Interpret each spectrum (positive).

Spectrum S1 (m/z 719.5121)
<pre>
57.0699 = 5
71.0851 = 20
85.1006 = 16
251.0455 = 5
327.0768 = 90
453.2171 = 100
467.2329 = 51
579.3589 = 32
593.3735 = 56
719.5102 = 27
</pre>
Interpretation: C46H72O4P+; most likely C46H71O4P as [M+H]+. No structure assigned. Eluted at 1383 s.

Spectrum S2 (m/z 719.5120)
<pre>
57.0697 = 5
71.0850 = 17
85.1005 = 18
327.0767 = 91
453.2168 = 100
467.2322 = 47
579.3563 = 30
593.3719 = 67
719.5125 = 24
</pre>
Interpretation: C46H72O4P+; most likely C46H71O4P as [M+H]+. No structure assigned. Eluted at 1370 s.

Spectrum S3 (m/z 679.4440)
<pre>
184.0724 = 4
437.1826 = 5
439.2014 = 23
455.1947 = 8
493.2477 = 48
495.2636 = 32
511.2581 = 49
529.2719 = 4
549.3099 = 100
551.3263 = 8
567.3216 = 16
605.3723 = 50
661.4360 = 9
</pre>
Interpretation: Ranked ion formulas (unconfirmed): C34H68N2O7PS+, score 0.13. Eluted at 1373 s.

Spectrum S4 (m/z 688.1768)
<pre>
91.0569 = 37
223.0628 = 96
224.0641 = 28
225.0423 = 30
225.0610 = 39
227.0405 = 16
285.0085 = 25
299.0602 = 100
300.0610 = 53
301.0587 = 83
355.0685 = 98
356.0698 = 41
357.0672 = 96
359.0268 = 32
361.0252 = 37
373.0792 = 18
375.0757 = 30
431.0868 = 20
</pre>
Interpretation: Likely siloxane background ion. Eluted at 1382 s.

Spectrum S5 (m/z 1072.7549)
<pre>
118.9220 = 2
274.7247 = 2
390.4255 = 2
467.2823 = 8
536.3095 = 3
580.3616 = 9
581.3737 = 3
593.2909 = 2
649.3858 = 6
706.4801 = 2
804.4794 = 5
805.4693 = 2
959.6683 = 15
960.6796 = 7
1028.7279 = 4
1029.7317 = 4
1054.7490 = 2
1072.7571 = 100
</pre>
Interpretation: Precursor loses H2O to 1054.7490. Eluted at 1359 s.

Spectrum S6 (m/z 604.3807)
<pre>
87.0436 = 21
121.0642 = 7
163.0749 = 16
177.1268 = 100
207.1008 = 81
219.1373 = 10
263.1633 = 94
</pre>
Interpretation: Likely Cc1cc(CCC(=O)OCCOCCOCCOC(=O)CCc2cc(C)c(O)c(C(C)(C)C)c2)cc(C(C)(C)C)c1O (C34H50O8, [M+NH4]+). Class: Benzene and substituted derivatives. Eluted at 1390 s.
Candidates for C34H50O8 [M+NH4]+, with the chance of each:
  0.85 Cc1cc(CCC(=O)OCCOCCOCCOC(=O)CCc2cc(C)c(O)c(C(C)(C)C)c2)cc(C(C)(C)C)c1O
  0.15 other

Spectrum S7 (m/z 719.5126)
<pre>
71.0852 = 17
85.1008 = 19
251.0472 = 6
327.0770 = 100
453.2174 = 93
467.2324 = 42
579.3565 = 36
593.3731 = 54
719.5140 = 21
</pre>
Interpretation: C46H72O4P+; most likely C46H71O4P as [M+H]+. No structure assigned. Eluted at 1385 s.

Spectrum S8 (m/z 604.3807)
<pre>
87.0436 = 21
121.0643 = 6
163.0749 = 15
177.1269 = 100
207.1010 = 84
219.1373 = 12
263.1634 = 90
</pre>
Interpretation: Likely Cc1cc(CCC(=O)OCCOCCOCCOC(=O)CCc2cc(C)c(O)c(C(C)(C)C)c2)cc(C(C)(C)C)c1O (C34H50O8, [M+NH4]+). Class: Benzene and substituted derivatives. Eluted at 1369 s.
Candidates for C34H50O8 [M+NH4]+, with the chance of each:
  0.85 Cc1cc(CCC(=O)OCCOCCOCCOC(=O)CCc2cc(C)c(O)c(C(C)(C)C)c2)cc(C(C)(C)C)c1O
  0.15 other

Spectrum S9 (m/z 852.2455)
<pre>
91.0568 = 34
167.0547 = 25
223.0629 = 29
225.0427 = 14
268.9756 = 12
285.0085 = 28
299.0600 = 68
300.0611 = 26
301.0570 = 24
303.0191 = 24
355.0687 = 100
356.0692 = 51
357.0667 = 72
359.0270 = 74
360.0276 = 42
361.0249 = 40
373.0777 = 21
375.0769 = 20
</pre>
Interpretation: Likely siloxane background ion. Eluted at 1392 s.

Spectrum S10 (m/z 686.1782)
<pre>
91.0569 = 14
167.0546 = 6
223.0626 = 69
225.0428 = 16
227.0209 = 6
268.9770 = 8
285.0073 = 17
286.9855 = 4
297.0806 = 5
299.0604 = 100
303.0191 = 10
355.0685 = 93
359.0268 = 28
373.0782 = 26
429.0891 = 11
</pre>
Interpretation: Likely siloxane background ion. Eluted at 1380 s.

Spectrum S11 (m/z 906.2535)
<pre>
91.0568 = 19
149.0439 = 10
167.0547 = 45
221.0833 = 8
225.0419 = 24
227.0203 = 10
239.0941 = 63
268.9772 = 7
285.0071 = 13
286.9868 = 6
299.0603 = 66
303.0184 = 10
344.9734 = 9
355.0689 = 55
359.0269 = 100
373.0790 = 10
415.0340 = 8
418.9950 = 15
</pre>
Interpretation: Likely siloxane background ion. Eluted at 1386 s.

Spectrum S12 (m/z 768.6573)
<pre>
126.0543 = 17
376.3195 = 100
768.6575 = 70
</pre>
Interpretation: Ion formula probably C48H86N3O4+. Eluted at 1384 s.

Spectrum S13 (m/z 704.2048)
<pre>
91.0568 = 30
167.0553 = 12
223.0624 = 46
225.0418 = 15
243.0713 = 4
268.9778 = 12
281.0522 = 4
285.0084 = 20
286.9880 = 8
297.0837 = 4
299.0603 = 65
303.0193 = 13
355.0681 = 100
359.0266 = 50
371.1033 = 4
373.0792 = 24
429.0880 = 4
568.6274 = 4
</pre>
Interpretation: Likely siloxane background ion. Eluted at 1366 s.

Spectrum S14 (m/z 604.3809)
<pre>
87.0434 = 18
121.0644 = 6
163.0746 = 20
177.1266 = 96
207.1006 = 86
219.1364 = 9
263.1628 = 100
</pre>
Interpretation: Likely Cc1cc(CCC(=O)OCCOCCOCCOC(=O)CCc2cc(C)c(O)c(C(C)(C)C)c2)cc(C(C)(C)C)c1O (C34H50O8, [M+NH4]+). Class: Benzene and substituted derivatives. Eluted at 1372 s.
Candidates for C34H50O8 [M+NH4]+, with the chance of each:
  0.83 Cc1cc(CCC(=O)OCCOCCOCCOC(=O)CCc2cc(C)c(O)c(C(C)(C)C)c2)cc(C(C)(C)C)c1O
  0.17 other

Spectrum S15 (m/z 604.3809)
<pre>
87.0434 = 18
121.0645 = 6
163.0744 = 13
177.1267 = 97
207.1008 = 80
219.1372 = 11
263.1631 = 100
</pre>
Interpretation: Likely Cc1cc(CCC(=O)OCCOCCOCCOC(=O)CCc2cc(C)c(O)c(C(C)(C)C)c2)cc(C(C)(C)C)c1O (C34H50O8, [M+NH4]+). Class: Benzene and substituted derivatives. Eluted at 1389 s.
Candidates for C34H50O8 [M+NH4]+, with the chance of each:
  0.84 Cc1cc(CCC(=O)OCCOCCOCCOC(=O)CCc2cc(C)c(O)c(C(C)(C)C)c2)cc(C(C)(C)C)c1O
  0.16 other

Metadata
Source given for the study: environmental samples
Mass spectrometer: LTQ Orbitrap Elite
Material: bulk seawater dissolved organic matter
Extract: solid phase extraction, PPL 200 mg
Title: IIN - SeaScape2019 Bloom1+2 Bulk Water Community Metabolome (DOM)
Keywords: Exometabolome, DOM, non-targeted Metabolomics, Ocean Community Metabolome
